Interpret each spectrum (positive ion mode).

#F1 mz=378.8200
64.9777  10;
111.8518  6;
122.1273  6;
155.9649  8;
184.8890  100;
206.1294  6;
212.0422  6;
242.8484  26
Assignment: Reads as inorganic or metal-containing ion. Confidence 0.80. Observed at 9.1 min.

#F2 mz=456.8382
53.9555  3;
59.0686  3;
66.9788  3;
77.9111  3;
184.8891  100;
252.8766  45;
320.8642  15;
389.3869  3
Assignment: Reads as inorganic or metal-containing ion. Confidence 0.80. Observed at 9.1 min.

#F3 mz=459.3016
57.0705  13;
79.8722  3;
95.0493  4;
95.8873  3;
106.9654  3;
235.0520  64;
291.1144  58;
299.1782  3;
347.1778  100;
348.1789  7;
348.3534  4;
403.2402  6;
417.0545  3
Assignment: Likely formula C28H43O3P ([M+H]+, ion C28H44O3P+). Likely class: Benzene and substituted derivatives. Confidence 0.89. Observed at 9.1 min.
Candidates for C28H43O3P [M+H]+, with the chance of each: 49% bis(2,4-ditert-butylphenyl) hydrogen phosphite, CC(C)(C)c1ccc(OP(O)Oc2ccc(C(C)(C)C)cc2C(C)(C)C)c(C(C)(C)C)c1; 3% bis(3,5-ditert-butylphenyl) hydrogen phosphite, CC(C)(C)c1cc(OP(O)Oc2cc(C(C)(C)C)cc(C(C)(C)C)c2)cc(C(C)(C)C)c1; 3% bis(3,4-ditert-butylphenyl) hydrogen phosphite, CC(C)(C)c1ccc(OP(O)Oc2ccc(C(C)(C)C)c(C(C)(C)C)c2)cc1C(C)(C)C; 45% not listed
Peaks: 403.2402 C24H36O3P+; 347.1778 C20H28O3P+; 291.1144 C16H20O3P+; 235.0520 C12H12O3P+; 57.0705 C4H9+

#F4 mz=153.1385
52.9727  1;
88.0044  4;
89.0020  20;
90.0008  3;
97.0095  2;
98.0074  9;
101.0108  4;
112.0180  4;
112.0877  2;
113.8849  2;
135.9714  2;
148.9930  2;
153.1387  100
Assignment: The ion is C9H17N2+. Another ion of the same compound would help confirm this. Observed at 9.2 min.

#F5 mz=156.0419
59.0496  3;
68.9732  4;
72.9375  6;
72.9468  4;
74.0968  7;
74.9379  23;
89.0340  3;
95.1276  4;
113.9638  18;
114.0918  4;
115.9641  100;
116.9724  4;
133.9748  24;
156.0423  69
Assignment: Reads as inorganic or metal-containing ion. Confidence 0.80. Observed at 9.2 min.

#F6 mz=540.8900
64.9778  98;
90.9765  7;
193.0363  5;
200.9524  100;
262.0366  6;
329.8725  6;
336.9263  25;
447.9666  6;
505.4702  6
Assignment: Reads as inorganic or metal-containing ion. Confidence 0.80. Observed at 9.2 min.

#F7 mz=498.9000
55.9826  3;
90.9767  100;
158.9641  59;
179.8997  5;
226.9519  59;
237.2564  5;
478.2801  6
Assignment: Probably not a sample metabolite as such: salt cluster ion, C7H3O10F6Na6+. Confidence 0.96. Observed at 9.2 min.

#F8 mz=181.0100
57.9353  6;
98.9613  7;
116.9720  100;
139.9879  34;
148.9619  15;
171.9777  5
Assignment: Reads as inorganic or metal-containing ion. Confidence 0.80. Observed at 9.2 min.

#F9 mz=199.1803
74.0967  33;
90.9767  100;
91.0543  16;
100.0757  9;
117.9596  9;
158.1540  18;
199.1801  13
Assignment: Best ion formula, uncertain: C11H23N2O+. Some main peaks are unassigned, so the spectrum may be mixed. Observed at 9.2 min.

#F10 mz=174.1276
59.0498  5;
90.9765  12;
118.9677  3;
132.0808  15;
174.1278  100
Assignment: Likely formula C12H15N ([M+H]+, ion C12H16N+). Observed at 9.2 min.

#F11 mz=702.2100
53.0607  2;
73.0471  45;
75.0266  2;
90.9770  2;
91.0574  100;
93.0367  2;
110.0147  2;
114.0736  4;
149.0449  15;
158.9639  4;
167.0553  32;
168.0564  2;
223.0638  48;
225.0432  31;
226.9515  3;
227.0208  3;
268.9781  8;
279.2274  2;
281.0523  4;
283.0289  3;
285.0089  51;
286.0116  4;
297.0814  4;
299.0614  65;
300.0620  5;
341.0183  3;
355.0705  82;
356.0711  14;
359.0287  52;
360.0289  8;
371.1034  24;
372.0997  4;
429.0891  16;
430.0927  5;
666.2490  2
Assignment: Reads as siloxane background ion. Confidence 0.95. Observed at 9.3 min.

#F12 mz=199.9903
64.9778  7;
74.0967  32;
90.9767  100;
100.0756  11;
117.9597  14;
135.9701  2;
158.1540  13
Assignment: Reads as inorganic or metal-containing ion. Confidence 0.80. Observed at 9.3 min.

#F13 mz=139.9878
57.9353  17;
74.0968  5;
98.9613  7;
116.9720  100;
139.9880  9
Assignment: Reads as inorganic or metal-containing ion. Confidence 0.80. Observed at 9.4 min.

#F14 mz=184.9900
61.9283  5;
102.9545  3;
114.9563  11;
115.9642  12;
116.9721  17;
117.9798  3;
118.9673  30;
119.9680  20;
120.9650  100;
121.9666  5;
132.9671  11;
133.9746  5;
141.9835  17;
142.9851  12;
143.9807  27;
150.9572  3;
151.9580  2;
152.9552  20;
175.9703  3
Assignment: Reads as inorganic or metal-containing ion. Confidence 0.80. Observed at 9.4 min.

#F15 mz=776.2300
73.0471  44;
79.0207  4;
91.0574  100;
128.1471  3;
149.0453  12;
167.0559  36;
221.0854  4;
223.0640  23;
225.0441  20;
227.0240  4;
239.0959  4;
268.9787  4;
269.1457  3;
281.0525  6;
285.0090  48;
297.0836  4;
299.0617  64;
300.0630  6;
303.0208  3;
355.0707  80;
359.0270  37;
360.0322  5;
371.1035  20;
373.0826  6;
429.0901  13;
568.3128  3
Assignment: Reads as siloxane background ion. Confidence 0.95. Observed at 9.6 min.

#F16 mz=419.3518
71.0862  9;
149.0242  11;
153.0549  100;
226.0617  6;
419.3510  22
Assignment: Likely formula C27H46O3 ([M+H]+, ion C27H47O3+). Confidence 0.87. Observed at 9.7 min.
Candidates for C27H46O3 [M+H]+, with the chance of each: 8% CCCCCCCCCCCCCCCCCCCCC1=CC(=O)C=C(OC)C1=O (in silico); 4% COc1c(O)cc(O)cc1CCC(C)CCCC(C)CCCC(C)CCC=C(C)C; 88% not listed
Peaks: 419.3510 C27H47O3+ (precursor); 153.0549 C8H9O3+; 71.0862 C5H11+

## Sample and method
Organism: Rattus norvegicus
Instrument: Q Exactive
Preparation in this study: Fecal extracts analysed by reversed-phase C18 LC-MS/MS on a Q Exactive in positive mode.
Setting: chronic disruption of rhythms
Material: feces
Treatment: prebiotic diet
Title: ONR Primary - Rat - fecal
Tags: ONR, Stool, metabolomics, sleep, GNPS
